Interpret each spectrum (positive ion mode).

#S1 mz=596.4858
(81.0715 7.2)
(85.0286 43.3) (C4H5O2+)
(95.0843 13.7) (C7H11+)
(97.0291 12.1)
(109.1012 12.9) (C8H13+)
(111.1152 13.2) (C8H15+)
(121.1022 8.6)
(123.1173 11.9)
(127.0393 23.5)
(135.1167 12.8)
(137.1319 17.7) (C10H17+)
(139.1474 7.6) (C10H19+)
(145.0499 57.7)
(149.1318 20.9)
(151.1483 14.4)
(163.0603 65.4)
(163.1482 23.3)
(165.1642 11.2)
(177.1633 14.1) (C13H21+)
(179.1779 11.0) (C13H23+)
(189.1652 5.2)
(191.1795 15.7)
(203.1805 11.4)
(205.1930 17.4) (C15H25+)
(217.1969 5.2)
(219.2124 10.9)
(233.2245 5.3) (C17H29+)
(235.2425 6.5)
(245.2287 22.4)
(259.2415 11.3) (C19H31+)
(273.2581 7.8)
(287.2718 17.7) (C21H35+)
(289.2881 11.8) (C21H37+)
(301.2878 17.5) (C22H37+)
(399.3976 100.0) (C29H51+ (C6H15NO6 lost))
(400.4011 18.1)
Best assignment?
Tentatively CCC(CCC(C)C1CCC2C3CCC4CC(OC5OC(CO)C(O)C(O)C5O)CCC4(C)C3CCC12C)C(C)C or a related isomer (C35H62O6, [M+NH4]+). Class: Steroids and steroid derivatives. Estimated probability 0.51. RT 14.3 min.
Ranked candidates for C35H62O6 [M+NH4]+: CCC(CCC(C)C1CCC2C3CCC4CC(OC5OC(CO)C(O)C(O)C5O)CCC4(C)C3CCC12C)C(C)C 0.21; other 0.79

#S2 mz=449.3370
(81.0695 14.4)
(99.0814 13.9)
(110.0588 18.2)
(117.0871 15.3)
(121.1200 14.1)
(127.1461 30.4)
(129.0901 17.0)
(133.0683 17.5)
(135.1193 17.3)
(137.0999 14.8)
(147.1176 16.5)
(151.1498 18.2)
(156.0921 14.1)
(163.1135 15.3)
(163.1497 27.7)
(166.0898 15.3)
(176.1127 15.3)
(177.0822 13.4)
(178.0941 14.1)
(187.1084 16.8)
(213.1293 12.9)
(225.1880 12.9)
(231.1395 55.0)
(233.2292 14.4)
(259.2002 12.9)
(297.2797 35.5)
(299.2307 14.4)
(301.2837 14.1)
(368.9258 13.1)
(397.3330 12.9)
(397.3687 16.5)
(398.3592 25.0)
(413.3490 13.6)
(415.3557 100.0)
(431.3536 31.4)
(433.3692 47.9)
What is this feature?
By mass alone: 129.0901 C7H13O2+, 81.0695 C6H9+. RT 14.3 min.

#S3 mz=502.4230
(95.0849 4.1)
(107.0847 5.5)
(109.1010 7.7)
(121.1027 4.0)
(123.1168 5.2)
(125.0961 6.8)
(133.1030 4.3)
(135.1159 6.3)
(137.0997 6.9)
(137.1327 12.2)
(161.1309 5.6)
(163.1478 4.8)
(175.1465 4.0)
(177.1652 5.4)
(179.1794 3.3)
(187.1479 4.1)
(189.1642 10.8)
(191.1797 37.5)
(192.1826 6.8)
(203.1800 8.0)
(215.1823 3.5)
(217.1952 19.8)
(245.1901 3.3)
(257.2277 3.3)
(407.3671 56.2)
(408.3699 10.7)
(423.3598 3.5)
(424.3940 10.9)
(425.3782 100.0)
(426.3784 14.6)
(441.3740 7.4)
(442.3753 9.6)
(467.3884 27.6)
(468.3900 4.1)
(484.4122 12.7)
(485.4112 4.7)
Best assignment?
Mass differences fit H2O to 484.4122. By mass alone: 123.1168 C9H15+, 109.1010 C8H13+, 107.0847 C8H11+. RT 14.4 min.

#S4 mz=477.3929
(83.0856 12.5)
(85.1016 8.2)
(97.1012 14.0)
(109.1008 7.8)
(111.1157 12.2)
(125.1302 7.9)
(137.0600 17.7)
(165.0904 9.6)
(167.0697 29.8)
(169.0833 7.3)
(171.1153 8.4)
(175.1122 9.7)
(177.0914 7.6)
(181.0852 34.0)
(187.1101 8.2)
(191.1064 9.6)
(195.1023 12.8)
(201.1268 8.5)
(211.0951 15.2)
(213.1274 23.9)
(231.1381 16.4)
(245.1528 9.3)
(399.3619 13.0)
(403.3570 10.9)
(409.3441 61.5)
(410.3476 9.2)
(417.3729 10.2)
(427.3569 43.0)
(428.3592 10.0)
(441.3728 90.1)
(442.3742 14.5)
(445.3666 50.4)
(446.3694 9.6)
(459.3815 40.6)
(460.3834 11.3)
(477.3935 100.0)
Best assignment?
Mass differences fit H2O to 459.3815, CH4O to 445.3666. By mass alone: 171.1153 C13H15+, 167.0697 C9H11O3+, 165.0904 C10H13O2+, 111.1157 C8H15+, 109.1008 C8H13+, 97.1012 C7H13+, 83.0856 C6H11+. RT 14.3 min.

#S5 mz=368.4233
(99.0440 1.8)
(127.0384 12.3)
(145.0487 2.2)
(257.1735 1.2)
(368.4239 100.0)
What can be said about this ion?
Ion formula probably C25H54N+. RT 14.5 min.

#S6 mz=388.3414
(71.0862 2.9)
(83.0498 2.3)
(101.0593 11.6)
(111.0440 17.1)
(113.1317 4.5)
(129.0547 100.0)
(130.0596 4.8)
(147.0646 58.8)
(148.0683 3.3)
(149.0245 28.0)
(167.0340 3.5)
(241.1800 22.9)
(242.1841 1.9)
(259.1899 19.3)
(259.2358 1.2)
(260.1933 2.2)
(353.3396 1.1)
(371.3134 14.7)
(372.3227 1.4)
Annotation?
Mass differences fit NH3 to 371.3134. By mass alone: 111.0440 C6H7O2+, 101.0593 C5H9O2+. RT 14.4 min.

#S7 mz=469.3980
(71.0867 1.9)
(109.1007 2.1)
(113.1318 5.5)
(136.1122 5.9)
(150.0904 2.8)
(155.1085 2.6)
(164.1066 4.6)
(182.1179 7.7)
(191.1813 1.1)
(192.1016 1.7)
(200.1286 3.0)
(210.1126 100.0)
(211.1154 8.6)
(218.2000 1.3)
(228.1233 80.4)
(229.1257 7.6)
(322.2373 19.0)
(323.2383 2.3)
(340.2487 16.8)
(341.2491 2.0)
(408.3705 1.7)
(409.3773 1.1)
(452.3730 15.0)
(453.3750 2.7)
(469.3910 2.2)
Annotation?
C27H53N2O4+; most likely C27H49NO4 as [M+NH4]+. No structure assigned. RT 14.4 min.

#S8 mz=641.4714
(190.1578 1.5)
(207.1355 1.5)
(216.1364 4.2) (C14H18NO+)
(218.1527 1.2)
(234.1499 9.8)
(235.1333 3.3)
(244.1341 2.5)
(253.1458 2.4)
(262.1432 12.3) (C15H20NO3+)
(263.1446 1.2)
(280.1541 100.0) (C18H20N2O+•)
(281.1533 10.9)
(281.1944 1.0)
(298.1636 43.4) (C15H24NO5+)
(299.1653 3.9)
(322.1634 1.3)
(340.1740 26.8) (C17H26NO6+)
(341.1783 2.2)
(392.2770 3.3)
(410.2870 8.0) (C23H40NO5+)
(411.2913 2.1)
(452.2996 8.1) (C25H42NO6+ (C10H23NO2 lost))
(453.2981 1.4)
(564.4250 1.8)
(641.4669 1.8) (C35H65N2O8+ precursor)
Identity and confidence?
Ion formula probably C35H65N2O8+. Estimated probability 0.67. RT 14.3 min.

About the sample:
Source: Euphorbia lagascae
Instrument: maXis
Preparation in this study: Frozen whole plants ground, extracted with ethyl acetate then acetonitrile under sonication, redissolved at 10 mg/ml in methanol/acetonitrile 3:7 with ammonium formate; qTOF maXis II, ESI positive, reverse phase C18.
Study design: Pooled ethyl acetate extracts of 43 Euphorbia species from a botanical garden greenhouse were profiled by LC-MS/MS to compare specialized metabolite diversity across species and subgeneric clades. The design is a species survey with one pooled extract per species.
Setting: botanical garden greenhouse
Method: LC-MS/MS reverse phase C18, ESI positive, qTOF maXis II
Extract: ethyl acetate then acetonitrile
Material: whole plant, pooled specimens
Title: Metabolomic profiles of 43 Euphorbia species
